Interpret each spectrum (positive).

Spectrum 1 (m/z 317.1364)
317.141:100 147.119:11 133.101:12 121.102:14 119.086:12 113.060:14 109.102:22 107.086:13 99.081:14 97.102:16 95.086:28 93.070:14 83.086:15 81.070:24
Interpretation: Fragments with one fitting formula: 133.101 C10H13+, 119.086 C9H11+, 113.060 C6H9O2+, 109.102 C8H13+, 107.086 C8H11+, 99.081 C6H11O+, 97.102 C7H13+, 95.086 C7H11+, 93.070 C7H9+, 83.086 C6H11+, 81.070 C6H9+. Ranked ion formulas (unconfirmed): C11H26O8P+ 0.10. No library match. RT 279 s.

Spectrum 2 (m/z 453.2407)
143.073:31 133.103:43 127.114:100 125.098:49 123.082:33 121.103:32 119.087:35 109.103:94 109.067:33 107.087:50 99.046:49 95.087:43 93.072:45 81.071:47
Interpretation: No formula scored well. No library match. RT 275 s.

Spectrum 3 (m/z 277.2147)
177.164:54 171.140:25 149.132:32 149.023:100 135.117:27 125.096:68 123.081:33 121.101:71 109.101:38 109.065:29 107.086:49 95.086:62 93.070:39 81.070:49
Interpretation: Tentative composition C18H29O2+. A better scan would help confirm this. Estimated probability 0.78. RT 270 s.
Fragment ions: m/z 81.070 C6H9+ loss of C12H20O2 | m/z 93.070 C7H9+ loss of C11H20O2 | m/z 95.086 C7H11+ loss of C11H18O2 | m/z 107.086 C8H11+ loss of C10H18O2 | m/z 109.065 C7H9O+ loss of C11H20O | m/z 109.101 C8H13+ loss of C10H16O2 | m/z 135.117 C10H15+ loss of C8H14O2 | m/z 149.132 C11H17+ loss of C7H12O2 | m/z 177.164 C13H21+ loss of C5H8O2

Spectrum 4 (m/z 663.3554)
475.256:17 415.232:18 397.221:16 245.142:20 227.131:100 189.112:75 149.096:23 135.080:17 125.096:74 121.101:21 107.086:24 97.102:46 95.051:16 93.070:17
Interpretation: C32H55O14+; most likely C32H54O14 as [M+H]+. No structure assigned. Estimated probability 0.89. RT 270 s.
Fragment ions: m/z 93.070 C7H9+ | m/z 97.102 C7H13+ | m/z 107.086 C8H11+ | m/z 189.112 C9H17O4+ | m/z 397.221 C21H33O7+ | m/z 415.232 C21H35O8+ | m/z 475.256 C23H39O10+ loss of C9H16O4

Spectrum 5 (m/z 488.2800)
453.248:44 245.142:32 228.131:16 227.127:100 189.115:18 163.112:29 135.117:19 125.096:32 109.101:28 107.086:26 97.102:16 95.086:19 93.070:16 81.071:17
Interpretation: Fragments with one fitting formula: 163.112 C11H15O+, 135.117 C10H15+, 109.101 C8H13+, 107.086 C8H11+, 97.102 C7H13+, 95.086 C7H11+, 93.070 C7H9+. No formula scored well. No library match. RT 270 s.

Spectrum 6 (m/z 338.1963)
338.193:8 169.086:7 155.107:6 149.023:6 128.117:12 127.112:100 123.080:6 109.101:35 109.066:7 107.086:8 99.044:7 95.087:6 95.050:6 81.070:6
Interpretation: Tentative composition C18H28NO5+. This spectrum alone may not be enough to confirm it. Estimated probability 0.63. RT 239 s.
Fragment ions: m/z 81.070 C6H9+ | m/z 95.050 C6H7O+ | m/z 99.044 C5H7O2+ | m/z 107.086 C8H11+ | m/z 109.101 C8H13+ | m/z 127.112 C8H15O+ | m/z 149.023 C8H5O3+ loss of C10H23NO2 | m/z 155.107 C9H15O2+ loss of C9H13NO3 | m/z 169.086 C9H13O3+ loss of C9H15NO2 | m/z 338.193 precursor

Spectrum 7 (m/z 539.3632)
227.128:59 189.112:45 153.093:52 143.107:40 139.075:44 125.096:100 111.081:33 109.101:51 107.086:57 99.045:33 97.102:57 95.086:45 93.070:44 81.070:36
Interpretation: Fragments with one fitting formula: 143.107 C8H15O2+, 111.081 C7H11O+, 109.101 C8H13+, 107.086 C8H11+, 99.045 C5H7O2+, 97.102 C7H13+, 95.086 C7H11+, 93.070 C7H9+, 81.070 C6H9+. No formula scored well. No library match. RT 275 s.

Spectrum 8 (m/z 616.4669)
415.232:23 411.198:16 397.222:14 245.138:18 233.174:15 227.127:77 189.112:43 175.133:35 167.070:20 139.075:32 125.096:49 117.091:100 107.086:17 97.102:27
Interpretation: Fragments with one fitting formula: 117.091 C6H13O2+, 107.086 C8H11+, 97.102 C7H13+. No formula scored well. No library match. RT 270 s.

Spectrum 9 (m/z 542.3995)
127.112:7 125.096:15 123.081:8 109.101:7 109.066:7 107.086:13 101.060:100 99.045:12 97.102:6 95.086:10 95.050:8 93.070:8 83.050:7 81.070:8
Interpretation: Ranked ion formulas (unconfirmed): C37H52NO2+ 0.66. Assuming C37H52NO2+: assigned ions: 127.112 C8H15O+, 109.101 C8H13+, 107.086 C8H11+, 101.060 C5H9O2+, 99.045 C5H7O2+, 97.102 C7H13+, 95.086 C7H11+, 95.050 C6H7O+, 93.070 C7H9+, 83.050 C5H7O+, 81.070 C6H9+. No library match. RT 283 s.

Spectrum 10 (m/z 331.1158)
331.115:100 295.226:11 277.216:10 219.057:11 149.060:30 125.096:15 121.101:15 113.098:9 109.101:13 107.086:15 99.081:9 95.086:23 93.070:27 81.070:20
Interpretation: Fragments with one fitting formula: 109.101 C8H13+, 107.086 C8H11+, 99.081 C6H11O+, 95.086 C7H11+, 93.070 C7H9+, 81.070 C6H9+. No formula scored well. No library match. RT 273 s.

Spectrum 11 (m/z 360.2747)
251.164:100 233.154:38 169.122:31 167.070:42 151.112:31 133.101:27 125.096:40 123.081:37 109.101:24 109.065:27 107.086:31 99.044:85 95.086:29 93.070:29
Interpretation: Tentative composition C19H38NO5+. This spectrum alone may not be enough to confirm it. Estimated probability 0.59. RT 232 s.
Fragment ions: m/z 93.070 C7H9+ | m/z 95.086 C7H11+ | m/z 99.044 C5H7O2+ | m/z 107.086 C8H11+ | m/z 109.065 C7H9O+ | m/z 109.101 C8H13+ | m/z 133.101 C10H13+ | m/z 151.112 C10H15O+ | m/z 167.070 C9H11O3+ loss of C10H27NO2 | m/z 169.122 C10H17O2+ loss of C9H21NO3

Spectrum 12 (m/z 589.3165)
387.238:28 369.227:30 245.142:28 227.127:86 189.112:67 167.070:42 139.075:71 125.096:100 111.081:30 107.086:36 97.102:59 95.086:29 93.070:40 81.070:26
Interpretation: Ranked ion formulas (unconfirmed): C36H45O7+ 0.52. Assuming C36H45O7+: fragments: 387.238 C20H35O7+, 369.227 C20H33O6+, 227.127 C12H19O4+, 189.112 C9H17O4+, 167.070 C9H11O3+, 139.075 C8H11O2+, 111.081 C7H11O+, 107.086 C8H11+, 97.102 C7H13+, 95.086 C7H11+, 93.070 C7H9+, 81.070 C6H9+. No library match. RT 263 s.

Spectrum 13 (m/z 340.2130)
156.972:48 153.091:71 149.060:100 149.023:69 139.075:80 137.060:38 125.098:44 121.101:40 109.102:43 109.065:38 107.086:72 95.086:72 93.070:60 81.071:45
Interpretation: Tentative composition C18H30NO5+. Estimated probability 0.68. RT 256 s.
Fragment ions: m/z 93.070 C7H9+ | m/z 95.086 C7H11+ | m/z 107.086 C8H11+ | m/z 109.065 C7H9O+ | m/z 109.102 C8H13+ | m/z 137.060 C8H9O2+ | m/z 139.075 C8H11O2+ | m/z 149.023 C8H5O3+ loss of C10H25NO2 | m/z 149.060 C9H9O2+ loss of C9H21NO3 | m/z 153.091 C9H13O2+ loss of C9H17NO3

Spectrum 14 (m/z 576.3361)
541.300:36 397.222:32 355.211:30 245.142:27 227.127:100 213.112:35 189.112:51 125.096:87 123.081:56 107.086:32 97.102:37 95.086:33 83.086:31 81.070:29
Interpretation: Neutral losses: H2O + NH3 to 541.300. Fragments with one fitting formula: 107.086 C8H11+, 97.102 C7H13+, 95.086 C7H11+, 83.086 C6H11+, 81.070 C6H9+. Ranked ion formulas (unconfirmed): C28H50NO11+ 0.29. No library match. RT 269 s.

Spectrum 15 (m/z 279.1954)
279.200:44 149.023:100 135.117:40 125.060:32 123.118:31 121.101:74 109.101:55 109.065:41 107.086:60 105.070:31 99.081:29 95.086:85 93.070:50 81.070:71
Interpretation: C17H27O3+; most likely C17H26O3 as [M+H]+. No structure assigned. Estimated probability 0.84. RT 280 s.
Fragment ions: m/z 81.070 C6H9+ loss of C11H18O3 | m/z 93.070 C7H9+ loss of C10H18O3 | m/z 95.086 C7H11+ loss of C10H16O3 | m/z 99.081 C6H11O+ loss of C11H16O2 | m/z 105.070 C8H9+ loss of C9H18O3 | m/z 107.086 C8H11+ loss of C9H16O3 | m/z 109.065 C7H9O+ loss of C10H18O2 | m/z 109.101 C8H13+ loss of C9H14O3 | m/z 125.060 C7H9O2+ loss of C10H18O | m/z 135.117 C10H15+ loss of C7H12O3

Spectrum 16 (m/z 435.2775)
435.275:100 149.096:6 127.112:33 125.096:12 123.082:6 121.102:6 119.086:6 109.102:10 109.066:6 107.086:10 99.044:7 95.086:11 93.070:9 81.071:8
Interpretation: Fragments with one fitting formula: 127.112 C8H15O+, 119.086 C9H11+, 109.102 C8H13+, 107.086 C8H11+, 99.044 C5H7O2+, 95.086 C7H11+, 93.070 C7H9+. No formula scored well. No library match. RT 277 s.

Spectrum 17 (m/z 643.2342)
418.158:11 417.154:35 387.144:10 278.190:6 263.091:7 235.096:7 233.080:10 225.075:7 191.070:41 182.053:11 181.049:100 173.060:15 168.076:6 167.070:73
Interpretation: Ranked ion formulas (unconfirmed): C28H39N2O15+ 0.30. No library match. RT 226 s.

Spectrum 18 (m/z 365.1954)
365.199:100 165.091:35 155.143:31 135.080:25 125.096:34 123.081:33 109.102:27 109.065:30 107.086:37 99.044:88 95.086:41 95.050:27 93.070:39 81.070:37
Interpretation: Ranked ion formulas (unconfirmed): C20H29O6+ 0.81. If right, neutral C20H28O6, [M+H]+. Assuming C20H29O6+: fragment formulas: 165.091 C10H13O2+, 155.143 C10H19O+, 109.102 C8H13+, 109.065 C7H9O+, 107.086 C8H11+, 99.044 C5H7O2+, 95.086 C7H11+, 95.050 C6H7O+, 93.070 C7H9+, 81.070 C6H9+. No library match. RT 256 s.

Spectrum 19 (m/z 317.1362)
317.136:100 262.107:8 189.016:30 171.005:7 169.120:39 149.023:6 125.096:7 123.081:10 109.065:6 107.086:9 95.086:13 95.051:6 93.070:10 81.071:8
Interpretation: [M+Na]+ of C16H22O5; probably Mono(2-ethyl-5-hydroxyhexyl)phthalate, CCC(CCC(C)O)COC(=O)c1ccccc1C(=O)O or a near isomer. Class: Benzene and substituted derivatives. Estimated probability 0.75. RT 237 s.
Chance of each structure for C16H22O5 [M+Na]+: 0.32 Mono(2-ethyl-5-hydroxyhexyl)phthalate, CCC(CCC(C)O)COC(=O)c1ccccc1C(=O)O | 0.68 not listed
Fragment ions: m/z 93.070 C7H9+ | m/z 95.086 C7H11+ | m/z 107.086 C8H11+ | m/z 109.065 C7H9O+ | m/z 149.023 C8H5O3+ loss of C8H17NaO2 | m/z 169.120 C8H18NaO2+ loss of C8H4O3 | m/z 189.016 C8H6NaO4+ loss of C8H16O | m/z 317.136 precursor

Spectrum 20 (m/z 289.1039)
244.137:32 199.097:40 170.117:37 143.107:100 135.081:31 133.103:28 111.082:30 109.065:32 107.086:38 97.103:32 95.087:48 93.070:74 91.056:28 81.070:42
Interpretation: Fragments with one fitting formula: 170.117 C9H16NO2+, 143.107 C8H15O2+, 109.065 C7H9O+, 107.086 C8H11+, 93.070 C7H9+, 81.070 C6H9+. No formula scored well. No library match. RT 249 s.

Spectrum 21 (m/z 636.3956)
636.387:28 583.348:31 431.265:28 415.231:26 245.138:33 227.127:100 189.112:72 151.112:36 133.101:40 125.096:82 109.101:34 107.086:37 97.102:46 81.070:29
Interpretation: Tentative composition C31H58NO12+. RT 280 s.
Fragment ions: m/z 81.070 C6H9+ | m/z 97.102 C7H13+ | m/z 107.086 C8H11+ | m/z 109.101 C8H13+ | m/z 133.101 C10H13+ | m/z 151.112 C10H15O+ | m/z 189.112 C9H17O4+ | m/z 227.127 C12H19O4+ | m/z 245.138 C12H21O5+ | m/z 431.265 C22H39O8+ | m/z 583.348 C31H51O10+ loss of 2 H2O + NH3

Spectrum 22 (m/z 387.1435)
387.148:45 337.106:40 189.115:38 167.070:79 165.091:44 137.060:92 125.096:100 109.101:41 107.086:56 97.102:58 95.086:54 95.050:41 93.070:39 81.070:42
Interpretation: Tentative composition C21H23O7+. A better scan would help confirm this. Estimated probability 0.71. RT 236 s.
Fragment ions: m/z 81.070 C6H9+ | m/z 93.070 C7H9+ | m/z 95.050 C6H7O+ | m/z 95.086 C7H11+ | m/z 97.102 C7H13+ | m/z 107.086 C8H11+ | m/z 109.101 C8H13+ | m/z 137.060 C8H9O2+ | m/z 165.091 C10H13O2+ | m/z 167.070 C9H11O3+ | m/z 337.106 C20H17O5+ loss of CH6O2 | m/z 387.148 precursor

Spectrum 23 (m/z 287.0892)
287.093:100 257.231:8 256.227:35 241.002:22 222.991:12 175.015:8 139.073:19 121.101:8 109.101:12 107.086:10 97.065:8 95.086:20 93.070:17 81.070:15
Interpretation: Fragments with one fitting formula: 109.101 C8H13+, 107.086 C8H11+, 97.065 C6H9O+, 95.086 C7H11+, 93.070 C7H9+, 81.070 C6H9+. No formula scored well. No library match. RT 241 s.

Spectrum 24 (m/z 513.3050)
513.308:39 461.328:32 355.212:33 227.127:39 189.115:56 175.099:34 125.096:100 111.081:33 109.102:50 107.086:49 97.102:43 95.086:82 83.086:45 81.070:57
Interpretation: Fragments with one fitting formula: 111.081 C7H11O+, 109.102 C8H13+, 107.086 C8H11+, 97.102 C7H13+, 95.086 C7H11+, 83.086 C6H11+, 81.070 C6H9+. No formula scored well. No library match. RT 288 s.

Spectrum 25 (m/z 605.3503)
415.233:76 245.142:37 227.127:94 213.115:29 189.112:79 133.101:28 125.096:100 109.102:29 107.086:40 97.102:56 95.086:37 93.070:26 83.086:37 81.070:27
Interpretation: C30H53O12+; most likely C30H52O12 as [M+H]+. No structure assigned. Estimated probability 0.81. RT 269 s.
Fragment ions: m/z 81.070 C6H9+ | m/z 83.086 C6H11+ | m/z 93.070 C7H9+ | m/z 95.086 C7H11+ | m/z 97.102 C7H13+ | m/z 107.086 C8H11+ | m/z 109.102 C8H13+ | m/z 133.101 C10H13+ | m/z 189.112 C9H17O4+ | m/z 227.127 C12H19O4+ | m/z 415.233 C21H35O8+ loss of C9H18O4

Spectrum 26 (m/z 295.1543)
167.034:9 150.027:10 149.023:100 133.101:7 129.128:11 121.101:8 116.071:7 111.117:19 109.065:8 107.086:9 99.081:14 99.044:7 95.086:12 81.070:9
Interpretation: [M+H]+ of C16H22O5; probably Mono(2-ethyl-5-hydroxyhexyl)phthalate, CCC(CCC(C)O)COC(=O)c1ccccc1C(=O)O or a near isomer. Class: Benzene and substituted derivatives. Estimated probability 0.74. RT 236 s.
Chance of each structure for C16H22O5 [M+H]+: 0.42 Mono(2-ethyl-5-hydroxyhexyl)phthalate, CCC(CCC(C)O)COC(=O)c1ccccc1C(=O)O | 0.58 not listed
Fragment ions: m/z 81.070 C6H9+ | m/z 95.086 C7H11+ | m/z 99.044 C5H7O2+ loss of C11H16O3 | m/z 99.081 C6H11O+ loss of C10H12O4 | m/z 107.086 C8H11+ loss of C8H12O5 | m/z 109.065 C7H9O+ loss of C9H14O4 | m/z 111.117 C8H15+ loss of C8H8O5 | m/z 129.128 C8H17O+ loss of C8H6O4 | m/z 133.101 C10H13+ loss of C6H10O5 | m/z 149.023 C8H5O3+ loss of C8H18O2 | m/z 167.034 C8H7O4+ loss of C8H16O

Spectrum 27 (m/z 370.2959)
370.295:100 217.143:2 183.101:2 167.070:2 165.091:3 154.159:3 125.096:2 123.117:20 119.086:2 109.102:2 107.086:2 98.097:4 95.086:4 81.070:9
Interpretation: Tentative composition C21H40NO4+. Estimated probability 0.79. RT 234 s.
Fragment ions: m/z 81.070 C6H9+ | m/z 95.086 C7H11+ | m/z 98.097 C6H12N+ | m/z 107.086 C8H11+ | m/z 109.102 C8H13+ | m/z 119.086 C9H11+ | m/z 123.117 C9H15+ | m/z 154.159 C10H20N+ | m/z 165.091 C10H13O2+ | m/z 167.070 C9H11O3+ | m/z 183.101 C10H15O3+ loss of C11H25NO | m/z 217.143 C11H21O4+ loss of C10H19N | m/z 370.295 precursor

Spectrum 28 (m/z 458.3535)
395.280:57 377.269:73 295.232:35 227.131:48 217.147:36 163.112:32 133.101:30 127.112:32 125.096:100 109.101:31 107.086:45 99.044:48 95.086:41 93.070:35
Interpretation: Fragments with one fitting formula: 163.112 C11H15O+, 133.101 C10H13+, 127.112 C8H15O+, 109.101 C8H13+, 107.086 C8H11+, 99.044 C5H7O2+, 95.086 C7H11+, 93.070 C7H9+. No formula scored well. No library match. RT 254 s.

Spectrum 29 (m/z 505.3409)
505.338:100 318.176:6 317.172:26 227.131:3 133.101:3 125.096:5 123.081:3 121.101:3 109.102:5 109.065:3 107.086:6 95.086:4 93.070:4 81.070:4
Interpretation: Fragments with one fitting formula: 133.101 C10H13+, 109.102 C8H13+, 109.065 C7H9O+, 107.086 C8H11+, 95.086 C7H11+, 93.070 C7H9+, 81.070 C6H9+. No formula scored well. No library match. RT 291 s.

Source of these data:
Listed for the study as a whole: Homo sapiens, environmental samples
Acquired on: Orbitrap (Q-Exactive)
Study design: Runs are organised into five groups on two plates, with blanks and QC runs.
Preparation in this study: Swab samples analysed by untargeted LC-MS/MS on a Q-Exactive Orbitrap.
Material: swab
